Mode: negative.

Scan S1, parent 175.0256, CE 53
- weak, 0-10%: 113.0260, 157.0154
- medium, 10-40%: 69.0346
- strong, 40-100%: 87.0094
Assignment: The ion at 87.0094 would be the monomer if this is a proton-bound dimer. Retention 353 s.

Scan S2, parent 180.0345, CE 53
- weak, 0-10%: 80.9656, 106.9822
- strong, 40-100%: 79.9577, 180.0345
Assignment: Reads as inorganic or metal-containing ion. Estimated probability 0.80. Retention 353 s.

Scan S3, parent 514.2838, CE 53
- weak, 0-10%: 81.9538, 134.8492, 157.9985, 214.1735, 370.3004, 465.6688, 470.6623
- medium, 10-40%: 80.9658 [HO3S-]
- strong, 40-100%: 79.9576, 514.2833 [precursor]
Assignment: Likely Taurocholic acid, CC(CCC(=O)NCCS(=O)(=O)O)C1CCC2C3C(O)CC4CC(O)CCC4(C)C3CC(O)C12C or a close isomer (C26H45NO7S, [M-H]-). Estimated probability 0.74. Retention 356 s.
Chance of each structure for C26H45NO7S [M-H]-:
Taurocholic acid, CC(CCC(=O)NCCS(=O)(=O)O)C1CCC2C3C(O)CC4CC(O)CCC4(C)C3CC(O)C12C (0.14)
CC(CCC(=O)NCCS(=O)(=O)O)C1CCC2C3(O)CCC4CC(O)CCC4(C)C3CC(O)C12C (0.08)
CC1CC(O)CC2CC(O)C3C(CC(O)C4(C)C(C(C)CCC(=O)NCCS(=O)(=O)O)CCC34)C12 (0.03)
CC(CCC(=O)NCCS(=O)(=O)O)C1CCC2C3C(O)CC4(O)CC(O)CCC4(C)C3CCC12C (0.03)
something else (0.72)

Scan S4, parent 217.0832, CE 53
- medium, 10-40%: 91.9727, 115.0222, 155.0835 [C7H11N2O2- (loss of CH2O3)]
- strong, 40-100%: 84.0461 [C4H6NO-], 93.0356 [C6H5O-], 101.0731 [C4H9N2O-], 128.0372, 199.0733 [C8H11N2O4- (loss of H2O)], 217.0837 [precursor]
Assignment: [M-H]- of C8H14N2O5; best candidate, uncertain: N-lactoylglutamine, CC(O)C(=O)NC(CCC(N)=O)C(=O)O. Class: Carboxylic acids and derivatives. A better scan would help confirm this. Estimated probability 0.62. Retention 357 s.
Chance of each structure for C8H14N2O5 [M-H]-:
N-lactoylglutamine, CC(O)C(=O)NC(CCC(N)=O)C(=O)O (0.62)
something else (0.38)

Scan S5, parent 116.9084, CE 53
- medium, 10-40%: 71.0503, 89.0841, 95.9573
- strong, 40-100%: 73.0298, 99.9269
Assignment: Reads as inorganic or metal-containing ion. A better scan would help confirm this. Estimated probability 0.78. The spectrum may be mixed. Retention 357 s.

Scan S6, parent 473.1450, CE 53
- medium, 10-40%: 59.0136 [C2H3O2-], 60.0086, 71.0139 [C3H3O2-], 107.0514 [C7H7O-], 148.1723, 200.1560, 217.2146, 432.6875
- strong, 40-100%: 473.1448 [precursor]
Assignment: C24H25O10-; most likely C24H26O10 as [M-H]-. No structure assigned. A better scan would help confirm this. Estimated probability 0.76. Retention 360 s.
Chance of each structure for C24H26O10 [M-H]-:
Enterolactone 3''-glucuronide, O=C1OCC(Cc2cccc(OC3OC(C(=O)O)C(O)C(O)C3O)c2)C1Cc1cccc(O)c1 (0.33)
Enterolactone 3'-glucuronide, O=C1OCC(Cc2cccc(O)c2)C1Cc1cccc(OC2OC(C(=O)O)C(O)C(O)C2O)c1 (0.15)
something else (0.52)

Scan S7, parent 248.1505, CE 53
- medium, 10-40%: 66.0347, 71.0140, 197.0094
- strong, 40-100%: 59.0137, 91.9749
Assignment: Formula candidates: C11H22NO5- (86% of fragment height). If right, neutral C11H23NO5, [M-H]-. If C11H22NO5-: assigned ions: 71.0140 C3H3O2-, 66.0347 C4H4N-, 59.0137 C2H3O2-. Retention 360 s.

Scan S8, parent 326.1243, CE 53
- medium, 10-40%: 69.1022, 94.0298 [C5H4NO-], 116.0518 [C8H6N-], 158.0999
- strong, 40-100%: 59.0136 [C2H3O2-], 71.0139 [C3H3O2-], 118.0673 [C8H8N-], 144.0827 [C10H10N-], 282.1350 [C14H20NO5- (loss of CO2)]
Assignment: Best ion formula, uncertain: C15H20NO7-. A better scan would help confirm this. Estimated probability 0.77. Retention 363 s.

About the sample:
Source: Rattus norvegicus
Mass spectrometer: Thermo Q Exactive Orbitrap
Study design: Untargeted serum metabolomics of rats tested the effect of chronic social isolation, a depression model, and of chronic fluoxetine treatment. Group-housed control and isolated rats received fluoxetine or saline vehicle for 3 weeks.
Time: 3 weeks treatment
Treatment: fluoxetine
Health: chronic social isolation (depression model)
Material: serum
Dose: 15 mg/kg/day
Study: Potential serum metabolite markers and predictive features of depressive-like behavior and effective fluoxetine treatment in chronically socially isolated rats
